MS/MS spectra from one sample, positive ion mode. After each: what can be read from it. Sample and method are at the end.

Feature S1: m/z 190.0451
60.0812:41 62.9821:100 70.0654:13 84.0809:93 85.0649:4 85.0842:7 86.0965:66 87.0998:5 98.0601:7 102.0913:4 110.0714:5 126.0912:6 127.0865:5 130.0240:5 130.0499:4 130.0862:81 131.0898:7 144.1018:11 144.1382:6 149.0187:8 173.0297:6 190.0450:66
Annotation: Unassigned. Retention time: 0.5 min.

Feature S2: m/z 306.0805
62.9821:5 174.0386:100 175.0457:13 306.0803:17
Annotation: [M+Na]+ of C10H13N5O5; probably Guanosine, Nc1nc2c(ncn2C2OC(CO)C(O)C2O)c(=O)[nH]1 or a near isomer. Estimated probability 0.73. Retention time: 0.5 min.
Candidates for C10H13N5O5 [M+Na]+, with the chance of each: Guanosine, Nc1nc2c(ncn2C2OC(CO)C(O)C2O)c(=O)[nH]1, p=37%; something else, p=63%
Peak formulas, by exact mass: 174.0386 C5H5N5NaO+; 175.0457 C4H7N4O4+; 306.0803 C10H13N5NaO5+ precursor

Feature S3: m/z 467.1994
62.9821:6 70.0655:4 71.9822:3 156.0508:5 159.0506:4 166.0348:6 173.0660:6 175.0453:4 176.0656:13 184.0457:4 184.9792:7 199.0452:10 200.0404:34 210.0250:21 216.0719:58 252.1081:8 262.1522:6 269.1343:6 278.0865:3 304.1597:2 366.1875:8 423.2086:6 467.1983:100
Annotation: Losses from the precursor: CO2 to 423.2086. Fragments with one fitting formula: 70.0655 C4H8N+. Retention time: 0.6 min.

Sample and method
Organism or sample type: Escherichia coli
Mass spectrometer: Q Exactive
Preparation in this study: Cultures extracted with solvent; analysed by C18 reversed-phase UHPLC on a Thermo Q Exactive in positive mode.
Method: C18 RP-UHPLC positive, Q Exactive
Data set: cheese cultures - Jan 2018
Tags: cheese, bacteria, fungi, untargeted
MassIVE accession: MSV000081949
